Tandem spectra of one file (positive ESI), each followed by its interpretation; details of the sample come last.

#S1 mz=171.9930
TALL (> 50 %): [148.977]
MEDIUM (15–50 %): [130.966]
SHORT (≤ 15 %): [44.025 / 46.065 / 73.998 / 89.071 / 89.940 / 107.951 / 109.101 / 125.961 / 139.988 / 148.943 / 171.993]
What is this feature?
Reads as inorganic or metal-containing ion. Confidence 0.80. RT 2.7 min.

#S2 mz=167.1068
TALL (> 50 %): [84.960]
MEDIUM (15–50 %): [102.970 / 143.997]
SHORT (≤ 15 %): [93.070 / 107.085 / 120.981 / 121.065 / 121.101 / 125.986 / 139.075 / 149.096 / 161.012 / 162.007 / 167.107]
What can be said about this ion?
Tentative composition C10H15O2+. Much of the strong signal is not assigned to this ion. RT 2.7 min.

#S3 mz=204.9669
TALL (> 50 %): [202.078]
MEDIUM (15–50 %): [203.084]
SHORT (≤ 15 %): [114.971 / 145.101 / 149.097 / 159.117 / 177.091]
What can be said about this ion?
No confident match or formula. RT 2.7 min.

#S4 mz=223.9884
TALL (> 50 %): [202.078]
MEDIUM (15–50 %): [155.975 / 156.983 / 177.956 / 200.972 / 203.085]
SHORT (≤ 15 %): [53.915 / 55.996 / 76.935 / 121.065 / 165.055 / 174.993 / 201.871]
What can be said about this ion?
Reads as metal adduct ion. Confidence 0.80. RT 2.7 min.

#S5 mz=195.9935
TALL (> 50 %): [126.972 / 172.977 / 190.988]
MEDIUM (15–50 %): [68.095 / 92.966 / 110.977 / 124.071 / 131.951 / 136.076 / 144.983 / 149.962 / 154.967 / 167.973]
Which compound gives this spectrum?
Reads as inorganic or metal-containing ion. Confidence 0.80. RT 2.7 min.

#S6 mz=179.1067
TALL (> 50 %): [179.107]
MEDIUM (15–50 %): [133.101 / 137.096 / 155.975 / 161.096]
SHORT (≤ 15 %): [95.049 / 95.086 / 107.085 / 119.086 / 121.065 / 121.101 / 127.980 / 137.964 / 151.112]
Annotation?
Precursor loses H2O to 161.096, CO to 151.112, C2H2O to 137.096, CH2O2 to 133.101. The ion is C11H15O2+. A better scan would help confirm this. Confidence 0.98. RT 2.7 min.

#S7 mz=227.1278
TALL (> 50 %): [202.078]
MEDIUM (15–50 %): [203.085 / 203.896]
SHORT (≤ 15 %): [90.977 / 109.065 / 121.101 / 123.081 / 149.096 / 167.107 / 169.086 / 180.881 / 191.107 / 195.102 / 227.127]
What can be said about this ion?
C12H19O4+; most likely C12H18O4 as [M+H]+. No structure assigned. Much of the strong signal is not assigned to this ion. RT 2.7 min.

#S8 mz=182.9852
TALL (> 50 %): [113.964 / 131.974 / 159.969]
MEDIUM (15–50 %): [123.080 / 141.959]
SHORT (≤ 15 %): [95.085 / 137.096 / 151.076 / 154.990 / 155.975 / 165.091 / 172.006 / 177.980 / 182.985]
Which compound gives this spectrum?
Reads as inorganic or metal-containing ion. Confidence 0.80. RT 2.7 min.

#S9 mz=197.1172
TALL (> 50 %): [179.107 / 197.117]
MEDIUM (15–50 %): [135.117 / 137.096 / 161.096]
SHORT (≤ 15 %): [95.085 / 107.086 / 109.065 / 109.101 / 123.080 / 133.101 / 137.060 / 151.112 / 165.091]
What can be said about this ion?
Precursor loses H2O to 179.107, 2 H2O to 161.096, C2H4O2 to 137.096, CH2O2 + H2O to 133.101. Assigned ions: 179.107 C11H15O2+, 161.096 C11H13O+, 137.096 C9H13O+, 135.117 C10H15+. Likely Loliolide, CC1(C)CC(O)CC2(C)OC(=O)C=C12 or a close isomer (C11H16O3, [M+H]+). Likely class: Benzofurans. Confidence 0.81. RT 2.7 min.
Ranked candidates for C11H16O3 [M+H]+: 0.42 Loliolide, CC1(C)CC(O)CC2(C)OC(=O)C=C12 | 0.58 something else

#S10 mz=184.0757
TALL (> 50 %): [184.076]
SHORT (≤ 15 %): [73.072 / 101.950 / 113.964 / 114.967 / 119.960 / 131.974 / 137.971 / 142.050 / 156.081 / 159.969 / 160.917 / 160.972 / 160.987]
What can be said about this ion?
Reads as inorganic or metal-containing ion. Confidence 0.80. RT 2.7 min.

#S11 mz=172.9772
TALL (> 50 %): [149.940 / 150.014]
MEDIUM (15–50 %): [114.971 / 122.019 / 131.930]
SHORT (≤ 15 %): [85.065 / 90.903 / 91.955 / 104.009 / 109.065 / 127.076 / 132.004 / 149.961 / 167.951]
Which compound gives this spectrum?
Reads as inorganic or metal-containing ion. Confidence 0.80. RT 2.7 min.

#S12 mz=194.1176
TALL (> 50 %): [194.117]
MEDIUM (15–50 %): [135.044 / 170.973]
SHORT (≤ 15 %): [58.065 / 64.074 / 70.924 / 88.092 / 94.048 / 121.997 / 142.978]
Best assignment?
Precursor loses C3H9N to 135.044. Tentative composition C11H16NO2+. RT 2.7 min.

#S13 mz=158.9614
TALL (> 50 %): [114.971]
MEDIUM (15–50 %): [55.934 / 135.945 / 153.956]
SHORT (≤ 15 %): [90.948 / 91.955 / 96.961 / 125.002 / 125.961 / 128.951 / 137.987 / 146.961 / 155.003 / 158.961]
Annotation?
Reads as inorganic or metal-containing ion. Confidence 0.80. RT 2.7 min.

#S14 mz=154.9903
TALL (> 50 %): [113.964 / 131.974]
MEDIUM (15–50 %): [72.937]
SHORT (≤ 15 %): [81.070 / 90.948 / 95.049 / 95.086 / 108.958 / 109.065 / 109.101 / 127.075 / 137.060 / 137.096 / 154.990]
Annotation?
Reads as inorganic or metal-containing ion. Confidence 0.80. RT 2.7 min.

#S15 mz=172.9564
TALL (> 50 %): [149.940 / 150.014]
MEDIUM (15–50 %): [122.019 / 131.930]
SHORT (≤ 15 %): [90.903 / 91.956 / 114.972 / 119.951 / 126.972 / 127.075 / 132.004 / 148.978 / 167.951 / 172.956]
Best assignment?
Reads as inorganic or metal-containing ion. Confidence 0.80. RT 2.7 min.

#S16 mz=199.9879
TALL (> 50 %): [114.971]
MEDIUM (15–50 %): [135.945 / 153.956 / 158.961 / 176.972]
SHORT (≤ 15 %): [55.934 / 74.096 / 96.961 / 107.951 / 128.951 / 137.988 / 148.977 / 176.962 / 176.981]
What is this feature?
Reads as inorganic or metal-containing ion. Confidence 0.80. RT 2.7 min.

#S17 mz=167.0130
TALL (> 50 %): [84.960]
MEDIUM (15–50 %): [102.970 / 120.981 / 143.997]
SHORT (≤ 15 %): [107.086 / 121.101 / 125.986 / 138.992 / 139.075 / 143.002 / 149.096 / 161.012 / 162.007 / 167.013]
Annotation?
Reads as inorganic or metal-containing ion. Confidence 0.80. RT 2.7 min.

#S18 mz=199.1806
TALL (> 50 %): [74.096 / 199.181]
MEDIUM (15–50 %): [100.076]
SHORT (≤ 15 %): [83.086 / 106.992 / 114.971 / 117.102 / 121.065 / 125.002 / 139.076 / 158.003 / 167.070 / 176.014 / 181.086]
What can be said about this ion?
Tentatively 3-cyclohexyl-1,1-diethylurea, CCN(CC)C(=O)NC1CCCCC1 or a related isomer (C11H22N2O, [M+H]+). Likely class: Organic carbonic acids and derivatives. Confidence 0.50. RT 2.7 min.
Ranked candidates for C11H22N2O [M+H]+: 0.47 3-cyclohexyl-1,1-diethylurea, CCN(CC)C(=O)NC1CCCCC1 | 0.53 something else

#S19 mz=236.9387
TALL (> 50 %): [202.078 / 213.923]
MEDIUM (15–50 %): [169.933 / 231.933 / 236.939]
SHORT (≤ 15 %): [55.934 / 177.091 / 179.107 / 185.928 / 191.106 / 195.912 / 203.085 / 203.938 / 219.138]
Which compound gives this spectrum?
Reads as inorganic or metal-containing ion. Confidence 0.80. RT 2.7 min.

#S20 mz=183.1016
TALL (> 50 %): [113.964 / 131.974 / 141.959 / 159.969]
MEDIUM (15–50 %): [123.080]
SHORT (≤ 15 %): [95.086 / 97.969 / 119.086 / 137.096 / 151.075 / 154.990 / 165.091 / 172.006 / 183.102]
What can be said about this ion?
Precursor loses C2H4O2 to 123.080. The ion is C10H15O3+. A better scan would help confirm this. Much of the strong signal is not assigned to this ion. RT 2.7 min.

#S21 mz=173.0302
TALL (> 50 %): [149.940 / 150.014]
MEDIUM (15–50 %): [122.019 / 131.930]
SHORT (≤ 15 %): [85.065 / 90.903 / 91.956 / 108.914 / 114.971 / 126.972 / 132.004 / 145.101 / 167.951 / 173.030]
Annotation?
Reads as inorganic or metal-containing ion. A better scan would help confirm this. Confidence 0.78. RT 2.8 min.

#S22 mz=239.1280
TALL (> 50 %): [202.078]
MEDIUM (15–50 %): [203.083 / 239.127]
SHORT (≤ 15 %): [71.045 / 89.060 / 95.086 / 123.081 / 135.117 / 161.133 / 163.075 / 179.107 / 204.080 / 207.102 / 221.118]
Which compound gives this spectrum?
Tentative composition C13H19O4+. This spectrum alone may not be enough to confirm it. Much of the strong signal is not assigned to this ion. RT 2.8 min.

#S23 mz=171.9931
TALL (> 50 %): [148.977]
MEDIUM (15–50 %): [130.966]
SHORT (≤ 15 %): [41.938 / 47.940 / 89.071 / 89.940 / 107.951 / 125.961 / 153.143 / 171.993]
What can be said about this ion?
Reads as inorganic or metal-containing ion. Confidence 0.80. RT 2.8 min.

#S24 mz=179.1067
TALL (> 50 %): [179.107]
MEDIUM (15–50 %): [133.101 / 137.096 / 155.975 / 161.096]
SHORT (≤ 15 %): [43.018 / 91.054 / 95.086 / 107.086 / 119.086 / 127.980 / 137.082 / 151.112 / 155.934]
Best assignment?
Precursor loses H2O to 161.096, C2H2O to 137.096, CH2O2 to 133.101, C2H4O2 to 119.086. Assigned ions: 161.096 C11H13O+, 137.096 C9H13O+. The ion is C11H15O2+. Confidence 0.99. RT 2.8 min.

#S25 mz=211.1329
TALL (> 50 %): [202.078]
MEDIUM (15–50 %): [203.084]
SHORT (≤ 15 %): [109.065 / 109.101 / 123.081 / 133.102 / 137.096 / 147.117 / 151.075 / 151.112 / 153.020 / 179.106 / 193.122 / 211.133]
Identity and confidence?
C12H19O3+; most likely C12H18O3 as [M+H]+. No structure assigned. Much of the strong signal is not assigned to this ion. RT 2.8 min.

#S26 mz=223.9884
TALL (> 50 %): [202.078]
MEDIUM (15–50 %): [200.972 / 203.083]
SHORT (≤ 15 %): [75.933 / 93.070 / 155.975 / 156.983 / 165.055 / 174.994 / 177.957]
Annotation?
Reads as metal adduct ion. Confidence 0.80. RT 2.8 min.

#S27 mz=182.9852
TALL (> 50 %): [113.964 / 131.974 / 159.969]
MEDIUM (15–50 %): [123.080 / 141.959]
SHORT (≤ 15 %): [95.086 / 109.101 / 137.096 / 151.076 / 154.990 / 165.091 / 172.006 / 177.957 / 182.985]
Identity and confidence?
Reads as iron adduct ion (FeC5H7N2O2+). A better scan would help confirm this. Confidence 0.92. RT 2.8 min.

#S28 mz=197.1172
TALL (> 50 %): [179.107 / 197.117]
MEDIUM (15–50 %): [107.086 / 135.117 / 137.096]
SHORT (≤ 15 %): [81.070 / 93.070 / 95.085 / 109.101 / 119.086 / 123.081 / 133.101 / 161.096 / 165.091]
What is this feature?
Precursor loses H2O to 179.107, 2 H2O to 161.096, C2H4O2 to 137.096, CH2O2 + H2O to 133.101. Fragment formulas: 179.107 C11H15O2+, 137.096 C9H13O+, 135.117 C10H15+. Likely Loliolide, CC1(C)CC(O)CC2(C)OC(=O)C=C12 or a close isomer (C11H16O3, [M+H]+). Likely class: Benzofurans. Confidence 0.71. RT 2.8 min.
Ranked candidates for C11H16O3 [M+H]+: 0.39 Loliolide, CC1(C)CC(O)CC2(C)OC(=O)C=C12 | 0.61 something else

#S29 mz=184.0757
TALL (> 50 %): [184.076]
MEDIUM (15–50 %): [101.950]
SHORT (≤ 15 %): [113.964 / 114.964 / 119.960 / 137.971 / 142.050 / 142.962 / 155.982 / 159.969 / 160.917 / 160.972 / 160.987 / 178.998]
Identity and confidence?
Reads as inorganic or metal-containing ion. Confidence 0.80. RT 2.8 min.

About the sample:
Instrument: Orbitrap Exploris 480
Study design: An interlaboratory ring trial of LC-MS/MS on dissolved organic matter (DOM) from seawater mixed with a Synechococcus algal extract at defined proportions. The design compares sample mixes of marine DOM and algal extract, with blanks and QC mixes, to test reproducibility across laboratories.
Run type: blank
Method: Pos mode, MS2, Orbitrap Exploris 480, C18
Dataset: DOM Interlab Ring Trial LCMS - Lab 26
Keywords: LCMS, DOM, Algal, Interlab
Repository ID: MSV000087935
